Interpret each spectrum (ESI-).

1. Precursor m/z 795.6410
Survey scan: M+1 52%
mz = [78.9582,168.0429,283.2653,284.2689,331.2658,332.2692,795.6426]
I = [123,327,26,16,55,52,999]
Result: Peaks explained: 331.2658 C22H35O2-, 283.2653 C18H35O2-, 168.0429 C4H11NO4P-. Likely the lipid SM 41:3;O2 (C46H89N2O6P, [M-H]-). RT = 704 s Energy setting: 25.

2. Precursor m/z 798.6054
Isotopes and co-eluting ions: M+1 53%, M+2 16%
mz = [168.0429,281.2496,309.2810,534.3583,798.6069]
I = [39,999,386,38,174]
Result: Fragments: 309.2810 C20H37O2-, 281.2496 C18H33O2-. Likely formula C45H86NO8P ([M-H]-, ion C45H85NO8P-). RT = 705 s Energy setting: 25.
Possible structures for C45H86NO8P [M-H]- (probability): CCCCCCC=CCCCCCCCCCCCC(=O)OC(COC(=O)CCCCCCCCCC=CCCCCCC)COP(=O)(O)OCCN(C)C: 0.07; Pe-nme2(20:1(11Z)/18:1(11Z)), CCCCCCC=CCCCCCCCCCC(=O)OC(COC(=O)CCCCCCCCCC=CCCCCCCCC)COP(=O)(O)OCCN(C)C: 0.05; something else: 0.88

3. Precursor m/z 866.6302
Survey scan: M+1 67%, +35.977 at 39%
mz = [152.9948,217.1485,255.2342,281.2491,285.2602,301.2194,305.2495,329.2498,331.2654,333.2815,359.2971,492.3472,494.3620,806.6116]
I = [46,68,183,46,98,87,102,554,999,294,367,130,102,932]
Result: A weak lead: PC O-40:5, C48H88NO7P, [M+HCOO]-. A better scan would help confirm this. RT = 706 s Energy setting: 25.

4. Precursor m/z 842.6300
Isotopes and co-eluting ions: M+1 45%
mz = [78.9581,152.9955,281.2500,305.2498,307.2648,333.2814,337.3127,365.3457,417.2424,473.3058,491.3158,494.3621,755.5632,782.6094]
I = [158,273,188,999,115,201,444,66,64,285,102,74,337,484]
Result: Precursor loses C2H4O2 to 782.6094. Assigned ions: 782.6094 C45H85NO7P-, 755.5632 C43H80O8P-, 337.3127 C22H41O2-, 305.2498 C20H33O2-. A weak lead: PC O-38:3, C46H88NO7P, [M+HCOO]-. RT = 708 s Energy setting: 25.

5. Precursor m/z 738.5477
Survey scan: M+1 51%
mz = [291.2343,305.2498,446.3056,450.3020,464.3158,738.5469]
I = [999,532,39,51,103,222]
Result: Likely formula C42H78NO7P ([M-H]-, ion C42H77NO7P-). Class: Glycerophospholipids. RT = 711 s Energy setting: 25.

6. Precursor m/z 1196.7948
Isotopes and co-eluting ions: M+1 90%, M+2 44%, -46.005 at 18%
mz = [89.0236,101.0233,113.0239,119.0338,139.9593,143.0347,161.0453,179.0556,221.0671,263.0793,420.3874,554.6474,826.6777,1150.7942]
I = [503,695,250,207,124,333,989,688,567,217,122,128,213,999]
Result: Ion formula probably C61H114NO21-. RT = 712 s Energy setting: 25.

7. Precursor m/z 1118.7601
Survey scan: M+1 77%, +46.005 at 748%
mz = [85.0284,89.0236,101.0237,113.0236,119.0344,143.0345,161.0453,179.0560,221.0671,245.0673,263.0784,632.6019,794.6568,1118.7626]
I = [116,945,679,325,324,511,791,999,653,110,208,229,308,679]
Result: [M-H]- of C59H109NO18; a weak lead is CCCCCCCC=CCCCCCCCC(=O)NC(COC1OC(CO)C(OC2OC(CO)C(OC3OC(CO)C(O)C(O)C3O)C(O)C2O)C(O)C1O)C(O)C=CCCCCCCCCCCCCCCCCCCC or something close to it. Class: Sphingolipids. Another ion of the same compound would help confirm this. RT = 712 s Energy setting: 25.

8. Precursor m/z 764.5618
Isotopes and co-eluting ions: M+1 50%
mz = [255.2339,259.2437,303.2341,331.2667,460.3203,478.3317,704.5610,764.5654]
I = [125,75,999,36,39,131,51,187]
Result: Assigned ions: 478.3317 C24H49NO6P-, 303.2341 C20H31O2-, 259.2437 C19H31-, 255.2339 C16H31O2-. Ion formula probably C44H79NO7P-. RT = 713 s Energy setting: 25.

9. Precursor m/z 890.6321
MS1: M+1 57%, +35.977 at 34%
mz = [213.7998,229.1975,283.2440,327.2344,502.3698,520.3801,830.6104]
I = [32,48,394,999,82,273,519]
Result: Precursor loses C2H4O2 to 830.6104. A weak lead: PC O-42:7, C50H88NO7P, [M+HCOO]-. RT = 714 s Energy setting: 25.

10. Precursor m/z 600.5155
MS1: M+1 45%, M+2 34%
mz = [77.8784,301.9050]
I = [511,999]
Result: Ion formula C36H71ClNO3-; adduct and structure open. Another ion of the same compound would help confirm this. Some main peaks are unassigned, so the spectrum may be mixed. RT = 714 s Energy setting: 25.

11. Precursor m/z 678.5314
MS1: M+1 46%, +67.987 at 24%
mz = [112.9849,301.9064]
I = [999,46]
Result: Reads as inorganic or metal-containing ion. RT = 715 s Energy setting: 25.

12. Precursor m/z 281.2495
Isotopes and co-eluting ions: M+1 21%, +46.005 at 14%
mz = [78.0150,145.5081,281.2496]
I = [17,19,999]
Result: Ion formula probably C18H33O2-. A better scan would help confirm this. RT = 722 s Energy setting: 25.

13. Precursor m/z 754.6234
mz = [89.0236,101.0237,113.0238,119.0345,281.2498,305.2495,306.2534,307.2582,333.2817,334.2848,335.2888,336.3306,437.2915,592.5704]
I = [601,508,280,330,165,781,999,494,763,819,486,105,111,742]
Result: Precursor loses C6H10O5 to 592.5704. Ion formula C44H84NO8-; adduct and structure open. The spectrum may be mixed. RT = 723 s Energy setting: 25.

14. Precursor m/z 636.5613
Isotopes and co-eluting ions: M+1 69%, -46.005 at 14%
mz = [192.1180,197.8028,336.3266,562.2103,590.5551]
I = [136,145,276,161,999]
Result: Precursor loses CH2O2 to 590.5551. Ion formula probably C39H74NO5-. A better scan would help confirm this. RT = 724 s Energy setting: 25.

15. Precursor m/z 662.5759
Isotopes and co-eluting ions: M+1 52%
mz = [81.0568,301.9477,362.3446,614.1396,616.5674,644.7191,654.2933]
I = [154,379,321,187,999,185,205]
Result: Assigned ions: 616.5674 C40H74NO3-, 362.3446 C24H44NO-. Ion formula probably C41H76NO5-. Class: Sphingolipids. RT = 724 s Energy setting: 25.

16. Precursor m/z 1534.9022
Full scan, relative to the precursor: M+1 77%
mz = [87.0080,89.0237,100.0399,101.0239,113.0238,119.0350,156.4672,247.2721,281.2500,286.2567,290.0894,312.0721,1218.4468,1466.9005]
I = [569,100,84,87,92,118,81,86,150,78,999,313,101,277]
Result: [M-H+HCOONa]- of C73H133N3O26; a weak lead is GM2 d20:1/22:0, CCCCCCCCCCCCCCCC=CC(O)C(COC1OC(CO)C(OC2OC(CO)C(OC3OC(CO)C(O)C(O)C3NC(C)=O)C(OC3(C(=O)O)CC(O)C(NC(C)=O)C(C(O)C(O)CO)O3)C2O)C(O)C1O)NC(=O)CCCCCCCCCCCCCCCCCCCCC or something close to it. Another ion of the same compound would help confirm this. RT = 726 s Energy setting: 25.

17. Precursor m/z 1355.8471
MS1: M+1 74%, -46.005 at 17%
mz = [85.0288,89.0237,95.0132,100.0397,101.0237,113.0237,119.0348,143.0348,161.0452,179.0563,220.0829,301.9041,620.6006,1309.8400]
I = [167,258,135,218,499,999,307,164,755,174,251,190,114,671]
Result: Precursor loses CH2O2 to 1309.8400. Ion formula C67H123N2O25-; adduct and structure open. Class: Sphingolipids. RT = 726 s Energy setting: 25.

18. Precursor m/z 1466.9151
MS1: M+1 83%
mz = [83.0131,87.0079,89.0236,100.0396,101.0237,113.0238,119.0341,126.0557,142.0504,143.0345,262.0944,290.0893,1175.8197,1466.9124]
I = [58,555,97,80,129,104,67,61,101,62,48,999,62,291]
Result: [M-H]- of C73H133N3O26; a weak lead is GM2 d20:1/22:0, CCCCCCCCCCCCCCCC=CC(O)C(COC1OC(CO)C(OC2OC(CO)C(OC3OC(CO)C(O)C(O)C3NC(C)=O)C(OC3(C(=O)O)CC(O)C(NC(C)=O)C(C(O)C(O)CO)O3)C2O)C(O)C1O)NC(=O)CCCCCCCCCCCCCCCCCCCCC or something close to it. Class: Sphingolipids. RT = 726 s Energy setting: 25.
Possible structures for C73H133N3O26 [M-H]- (probability): GM2 d18:1/24:0, CCCCCCCCCCCCCC=CC(O)C(COC1OC(CO)C(OC2OC(CO)C(OC3OC(CO)C(O)C(O)C3NC(C)=O)C(OC3(C(=O)O)CC(O)C(NC(C)=O)C(C(O)C(O)CO)O3)C2O)C(O)C1O)NC(=O)CCCCCCCCCCCCCCCCCCCCCCC: 0.30; GM2 d20:1/22:0, CCCCCCCCCCCCCCCC=CC(O)C(COC1OC(CO)C(OC2OC(CO)C(OC3OC(CO)C(O)C(O)C3NC(C)=O)C(OC3(C(=O)O)CC(O)C(NC(C)=O)C(C(O)C(O)CO)O3)C2O)C(O)C1O)NC(=O)CCCCCCCCCCCCCCCCCCCCC: 0.14; something else: 0.56

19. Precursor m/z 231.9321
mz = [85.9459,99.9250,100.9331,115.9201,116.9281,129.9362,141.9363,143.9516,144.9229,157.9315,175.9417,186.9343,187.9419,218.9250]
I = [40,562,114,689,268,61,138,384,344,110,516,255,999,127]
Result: Reads as inorganic or metal-containing ion. RT = 727 s Energy setting: 25.

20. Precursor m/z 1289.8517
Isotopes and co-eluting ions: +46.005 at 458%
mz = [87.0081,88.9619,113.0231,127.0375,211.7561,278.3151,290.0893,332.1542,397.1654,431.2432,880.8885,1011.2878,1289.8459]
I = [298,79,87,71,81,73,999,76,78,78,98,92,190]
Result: [M-H]- of C67H122N2O21; a weak lead is GM3 d18:1/26:1, CCCCCCCCC=CCCCCCCCCCCCCCCCC(=O)NC(COC1OC(CO)C(OC2OC(CO)C(O)C(OC3(C(=O)O)CC(O)C(NC(C)=O)C(C(O)C(O)CO)O3)C2O)C(O)C1O)C(O)C=CCCCCCCCCCCCCC or something close to it. RT = 727 s Energy setting: 25.
Possible structures for C67H122N2O21 [M-H]- (probability): GM3 d18:1/26:1, CCCCCCCCC=CCCCCCCCCCCCCCCCC(=O)NC(COC1OC(CO)C(OC2OC(CO)C(O)C(OC3(C(=O)O)CC(O)C(NC(C)=O)C(C(O)C(O)CO)O3)C2O)C(O)C1O)C(O)C=CCCCCCCCCCCCCC: 0.34; GM3 d20:1/24:1, CCCCCCCCC=CCCCCCCCCCCCCCC(=O)NC(COC1OC(CO)C(OC2OC(CO)C(O)C(OC3(C(=O)O)CC(O)C(NC(C)=O)C(C(O)C(O)CO)O3)C2O)C(O)C1O)C(O)C=CCCCCCCCCCCCCCCC: 0.17; CCCCCC=CC=CCCCCCCCCC(=O)NC(COC1OC(CO)C(OC2OC(CO)C(O)C(OC3(C(=O)O)CC(O)C(NC(C)=O)C(C(O)C(O)CO)O3)C2O)C(O)C1O)C(O)CCCCCCCCCCCCCCCCCCCCCCC: 0.05; CCC=CCC=CCCCCCCCCCCCCCCCCC(=O)NC(COC1OC(CO)C(OC2OC(CO)C(O)C(OC3(C(=O)O)CC(O)C(NC(C)=O)C(C(O)C(O)CO)O3)C2O)C(O)C1O)C(O)CCCCCCCCCCCCCCCCC: 0.03; something else: 0.41

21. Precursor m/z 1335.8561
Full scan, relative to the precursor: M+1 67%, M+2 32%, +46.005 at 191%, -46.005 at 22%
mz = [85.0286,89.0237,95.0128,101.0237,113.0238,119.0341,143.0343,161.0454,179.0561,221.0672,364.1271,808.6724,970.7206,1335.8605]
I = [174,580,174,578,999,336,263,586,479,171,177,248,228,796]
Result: Ion formula probably C68H123N2O23-. RT = 728 s Energy setting: 25.

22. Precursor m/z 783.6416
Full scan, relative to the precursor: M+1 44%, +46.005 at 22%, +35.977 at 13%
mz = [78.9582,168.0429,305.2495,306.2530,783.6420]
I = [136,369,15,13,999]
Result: Likely the lipid SM 40:2;O2 (C45H89N2O6P, [M-H]-). RT = 729 s Energy setting: 25.

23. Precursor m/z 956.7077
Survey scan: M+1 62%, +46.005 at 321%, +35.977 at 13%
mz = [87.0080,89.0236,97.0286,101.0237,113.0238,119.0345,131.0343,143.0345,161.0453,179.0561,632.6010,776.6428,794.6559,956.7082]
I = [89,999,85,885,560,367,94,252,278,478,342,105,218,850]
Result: Precursor loses C6H10O5 to 794.6559, C6H12O6 to 776.6428, C12H20O10 to 632.6010. Ion formula C53H98NO13-; adduct and structure open. Class: Sphingolipids. RT = 729 s Energy setting: 25.

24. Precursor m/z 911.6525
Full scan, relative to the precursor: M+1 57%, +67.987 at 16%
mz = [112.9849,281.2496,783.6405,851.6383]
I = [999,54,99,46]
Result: Ion formula probably C48H93N2NaO10P-. Another ion of the same compound would help confirm this. RT = 730 s Energy setting: 25.

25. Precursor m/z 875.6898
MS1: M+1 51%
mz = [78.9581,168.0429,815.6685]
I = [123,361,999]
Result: Precursor loses C2H4O2 to 815.6685. Likely the lipid SM 42:1;O3 (C47H95N2O7P, [M+HCOO]-). RT = 730 s Energy setting: 25.

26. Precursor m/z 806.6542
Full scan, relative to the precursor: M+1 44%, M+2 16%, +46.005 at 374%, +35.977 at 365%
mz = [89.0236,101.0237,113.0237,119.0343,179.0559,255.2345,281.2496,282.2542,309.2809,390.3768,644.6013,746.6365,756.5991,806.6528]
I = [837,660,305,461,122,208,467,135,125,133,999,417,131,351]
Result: Precursor loses C6H10O5 to 644.6013. Ion formula C48H88NO8-; adduct and structure open. RT = 731 s Energy setting: 25.

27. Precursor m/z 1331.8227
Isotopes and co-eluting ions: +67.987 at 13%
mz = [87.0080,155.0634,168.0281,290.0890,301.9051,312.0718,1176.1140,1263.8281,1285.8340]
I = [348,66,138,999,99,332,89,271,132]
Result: [M-H+HCOONa]- of C65H120N2O21; a weak lead is GM3 d20:0/22:1, CCCCCCCCC=CCCCCCCCCCCCC(=O)NC(COC1OC(CO)C(OC2OC(CO)C(O)C(OC3(C(=O)O)CC(O)C(NC(C)=O)C(C(O)C(O)CO)O3)C2O)C(O)C1O)C(O)CCCCCCCCCCCCCCCCC or something close to it. Class: Sphingolipids. Another ion of the same compound would help confirm this. RT = 731 s Energy setting: 25.

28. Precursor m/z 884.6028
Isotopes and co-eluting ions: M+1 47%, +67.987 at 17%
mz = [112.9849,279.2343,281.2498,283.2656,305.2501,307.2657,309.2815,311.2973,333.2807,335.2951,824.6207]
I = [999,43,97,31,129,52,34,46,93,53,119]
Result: Ion formula C46H88NNaO11P-; adduct and structure open. Another ion of the same compound would help confirm this. RT = 731 s Energy setting: 25.

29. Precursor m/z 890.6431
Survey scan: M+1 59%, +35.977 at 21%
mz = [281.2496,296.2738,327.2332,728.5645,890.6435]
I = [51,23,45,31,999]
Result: Likely formula C48H93NO11S ([M-H]-, ion C48H92NO11S-). Class: Sphingolipids. RT = 731 s Energy setting: 25.

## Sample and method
Organism or sample type: Homo sapiens
Mass spectrometer: ABI Sciex 6600 TripleTOF
Preparation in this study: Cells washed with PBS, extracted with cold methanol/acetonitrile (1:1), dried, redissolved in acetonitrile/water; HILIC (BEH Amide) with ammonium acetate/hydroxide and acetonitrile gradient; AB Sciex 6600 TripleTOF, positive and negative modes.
Material: Cultured cells
Strain: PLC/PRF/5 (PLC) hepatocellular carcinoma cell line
Genotype: wild type
Sample: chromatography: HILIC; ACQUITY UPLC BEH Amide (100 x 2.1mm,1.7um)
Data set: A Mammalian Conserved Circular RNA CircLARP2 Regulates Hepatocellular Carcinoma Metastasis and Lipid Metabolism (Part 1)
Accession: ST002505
